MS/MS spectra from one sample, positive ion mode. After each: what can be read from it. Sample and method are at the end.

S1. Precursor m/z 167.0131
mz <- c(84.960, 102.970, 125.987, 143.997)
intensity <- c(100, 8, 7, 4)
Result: Likely inorganic or metal-containing ion. Observed at 280 s.

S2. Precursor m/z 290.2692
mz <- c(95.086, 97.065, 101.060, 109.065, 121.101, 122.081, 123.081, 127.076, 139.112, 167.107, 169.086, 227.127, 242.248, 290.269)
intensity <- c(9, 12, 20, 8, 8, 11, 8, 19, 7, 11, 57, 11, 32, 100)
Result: Ion C16H36NO3+, likely [M+H]+ of C16H35NO3; structure open. Observed at 272 s.
Annotated peaks: m/z 290.269 precursor; m/z 242.248 C15H32NO+ (loss of CH4O2); m/z 139.112 C9H15O+; m/z 127.076 C7H11O2+; m/z 122.081 C4H12NO3+; m/z 121.101 C9H13+; m/z 109.065 C7H9O+; m/z 101.060 C5H9O2+; m/z 97.065 C6H9O+; m/z 95.086 C7H11+
Structure candidates for C16H35NO3 [M+H]+, most likely first: N,N-bis(2-hydroxyethyl)dodecan-1-amine oxide, CCCCCCCCCCCC[N+]([O-])(CCO)CCO (0.21); something else (0.79)

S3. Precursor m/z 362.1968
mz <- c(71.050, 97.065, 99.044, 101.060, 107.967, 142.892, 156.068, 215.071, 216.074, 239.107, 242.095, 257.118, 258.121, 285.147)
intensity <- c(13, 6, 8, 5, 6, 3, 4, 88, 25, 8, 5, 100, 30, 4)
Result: Ion C20H28NO5+, likely [M+NH4]+ of C20H24O5; structure open. Observed at 287 s.
Annotated peaks: m/z 257.118 C16H17O3+; m/z 215.071 C13H11O3+; m/z 101.060 C5H9O2+; m/z 99.044 C5H7O2+; m/z 97.065 C6H9O+; m/z 71.050 C4H7O+
Structure candidates for C20H24O5 [M+NH4]+, most likely first: CC(C)=CCC(OC(=O)C(C)C)c1coc(-c2cc(O)ccc2O)c1 (0.10); something else (0.90)

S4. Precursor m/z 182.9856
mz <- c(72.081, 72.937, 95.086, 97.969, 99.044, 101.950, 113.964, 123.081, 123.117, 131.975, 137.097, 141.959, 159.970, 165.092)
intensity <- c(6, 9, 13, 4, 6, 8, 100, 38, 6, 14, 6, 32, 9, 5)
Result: Likely iron adduct ion: FeC5H7N2O2+. Observed at 278 s.

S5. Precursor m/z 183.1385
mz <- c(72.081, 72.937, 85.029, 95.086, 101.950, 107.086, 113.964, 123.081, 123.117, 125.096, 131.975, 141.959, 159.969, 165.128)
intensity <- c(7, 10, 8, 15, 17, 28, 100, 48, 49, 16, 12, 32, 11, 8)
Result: Ion C11H19O2+, likely [M+H]+ of C11H18O2; structure open. Much of the strong signal is not assigned to this ion. Observed at 271 s.

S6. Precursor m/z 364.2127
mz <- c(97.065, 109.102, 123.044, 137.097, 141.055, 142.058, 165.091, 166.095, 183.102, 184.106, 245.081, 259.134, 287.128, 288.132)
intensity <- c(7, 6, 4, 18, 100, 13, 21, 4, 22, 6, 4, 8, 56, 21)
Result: Ion C20H30NO5+, likely [M+NH4]+ of C20H26O5; structure open. Observed at 273 s.
Annotated peaks: m/z 287.128 C17H19O4+ (loss of C3H11NO); m/z 259.134 C16H19O3+; m/z 183.102 C10H15O3+; m/z 165.091 C10H13O2+; m/z 141.055 C7H9O3+; m/z 137.097 C9H13O+; m/z 109.102 C8H13+; m/z 97.065 C6H9O+

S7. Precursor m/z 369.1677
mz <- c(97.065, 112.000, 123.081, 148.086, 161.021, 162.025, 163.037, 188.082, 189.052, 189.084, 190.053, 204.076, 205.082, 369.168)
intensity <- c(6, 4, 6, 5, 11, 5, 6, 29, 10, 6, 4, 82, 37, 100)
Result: Ion C20H26NaO5+, likely [M+Na]+ of C20H26O5; structure open. Observed at 273 s.
Annotated peaks: m/z 369.168 precursor; m/z 204.076 C10H13NaO3+•; m/z 189.052 C9H10NaO3+; m/z 188.082 C10H13NaO2+•; m/z 163.037 C7H8NaO3+; m/z 161.021 C7H6NaO3+; m/z 97.065 C6H9O+

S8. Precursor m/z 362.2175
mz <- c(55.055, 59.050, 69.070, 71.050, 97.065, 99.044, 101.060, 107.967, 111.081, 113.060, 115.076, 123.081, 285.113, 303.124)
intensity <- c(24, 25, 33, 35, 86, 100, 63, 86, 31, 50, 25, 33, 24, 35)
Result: Tentative composition C17H32NO7+. Observed at 293 s.
Annotated peaks: m/z 115.076 C6H11O2+; m/z 113.060 C6H9O2+; m/z 111.081 C7H11O+; m/z 101.060 C5H9O2+; m/z 99.044 C5H7O2+; m/z 97.065 C6H9O+; m/z 71.050 C4H7O+; m/z 69.070 C5H9+; m/z 59.050 C3H7O+; m/z 55.055 C4H7+

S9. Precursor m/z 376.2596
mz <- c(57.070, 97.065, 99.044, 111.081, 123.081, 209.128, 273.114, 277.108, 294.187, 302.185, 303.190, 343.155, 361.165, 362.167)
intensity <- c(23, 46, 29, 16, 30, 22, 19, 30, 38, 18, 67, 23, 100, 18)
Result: Composition C21H34N3O3+; not identified further. This scan alone may not settle the call. Observed at 295 s.

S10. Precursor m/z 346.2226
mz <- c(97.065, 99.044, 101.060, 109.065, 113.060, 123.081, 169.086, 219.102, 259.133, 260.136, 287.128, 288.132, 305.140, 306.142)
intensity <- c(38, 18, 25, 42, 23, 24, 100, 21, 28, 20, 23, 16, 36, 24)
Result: Tentative composition C17H32NO6+. Observed at 297 s.
Annotated peaks: m/z 169.086 C9H13O3+; m/z 113.060 C6H9O2+; m/z 109.065 C7H9O+; m/z 101.060 C5H9O2+; m/z 99.044 C5H7O2+; m/z 97.065 C6H9O+

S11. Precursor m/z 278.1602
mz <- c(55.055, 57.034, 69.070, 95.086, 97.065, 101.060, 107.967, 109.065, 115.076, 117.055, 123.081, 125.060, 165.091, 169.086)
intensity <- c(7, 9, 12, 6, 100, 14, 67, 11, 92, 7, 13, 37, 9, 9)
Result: Ion C12H24NO6+, likely [M+NH4]+ of C12H20O6; structure open. Observed at 297 s.
Annotated peaks: m/z 169.086 C9H13O3+; m/z 165.091 C10H13O2+; m/z 125.060 C7H9O2+; m/z 117.055 C5H9O3+; m/z 115.076 C6H11O2+; m/z 109.065 C7H9O+; m/z 101.060 C5H9O2+; m/z 97.065 C6H9O+; m/z 95.086 C7H11+; m/z 69.070 C5H9+; m/z 57.034 C3H5O+; m/z 55.055 C4H7+

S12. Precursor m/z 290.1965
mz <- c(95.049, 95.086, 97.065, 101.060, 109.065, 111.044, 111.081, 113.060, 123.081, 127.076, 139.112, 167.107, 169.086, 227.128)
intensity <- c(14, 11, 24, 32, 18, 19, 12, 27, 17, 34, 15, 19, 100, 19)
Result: Ion C14H28NO5+, likely [M+NH4]+ of C14H24O5; structure open. Observed at 282 s.
Annotated peaks: m/z 227.128 C12H19O4+ (loss of C2H9NO); m/z 139.112 C9H15O+; m/z 127.076 C7H11O2+; m/z 113.060 C6H9O2+; m/z 111.081 C7H11O+; m/z 111.044 C6H7O2+; m/z 109.065 C7H9O+; m/z 101.060 C5H9O2+; m/z 97.065 C6H9O+; m/z 95.086 C7H11+; m/z 95.049 C6H7O+

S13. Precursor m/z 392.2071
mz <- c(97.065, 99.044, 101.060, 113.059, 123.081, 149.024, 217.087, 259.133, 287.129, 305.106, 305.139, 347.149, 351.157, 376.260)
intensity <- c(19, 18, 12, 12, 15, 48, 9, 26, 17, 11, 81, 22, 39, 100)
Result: Tentative composition C21H30NO6+. Observed at 298 s.
Annotated peaks: m/z 347.149 C19H23O6+ (loss of C2H7N); m/z 305.139 C17H21O5+ (loss of C4H9NO); m/z 287.129 C17H19O4+; m/z 259.133 C16H19O3+; m/z 217.087 C13H13O3+; m/z 149.024 C8H5O3+; m/z 113.059 C6H9O2+; m/z 101.060 C5H9O2+; m/z 99.044 C5H7O2+; m/z 97.065 C6H9O+

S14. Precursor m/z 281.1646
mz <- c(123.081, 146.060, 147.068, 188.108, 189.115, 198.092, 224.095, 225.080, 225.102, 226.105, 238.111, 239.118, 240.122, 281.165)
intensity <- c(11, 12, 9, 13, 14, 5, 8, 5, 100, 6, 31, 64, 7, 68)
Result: Tentative composition C18H21N2O+. Observed at 284 s.
Annotated peaks: m/z 281.165 precursor; m/z 239.118 C15H15N2O+ (loss of C3H6); m/z 238.111 C15H14N2O+•; m/z 225.102 C14H13N2O+ (loss of C4H8); m/z 198.092 C13H12NO+ (loss of C5H9N); m/z 189.115 C12H15NO+•; m/z 188.108 C12H14NO+ (loss of C6H7N); m/z 146.060 C9H8NO+

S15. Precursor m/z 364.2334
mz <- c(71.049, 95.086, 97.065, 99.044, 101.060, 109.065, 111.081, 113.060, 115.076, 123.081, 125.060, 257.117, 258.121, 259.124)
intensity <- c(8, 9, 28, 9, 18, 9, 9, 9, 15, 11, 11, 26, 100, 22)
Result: Tentative composition C17H34NO7+. Much of the strong signal is not assigned to this ion. Observed at 280 s.

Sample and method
Sample origin: Homo sapiens
MS platform: Q Exactive
Method: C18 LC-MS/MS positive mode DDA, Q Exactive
Material: tooth crown (enamel and dentin)
Treatment: peroxymonosulfate bleaching
Data set: phase 3 300 human teeth samples
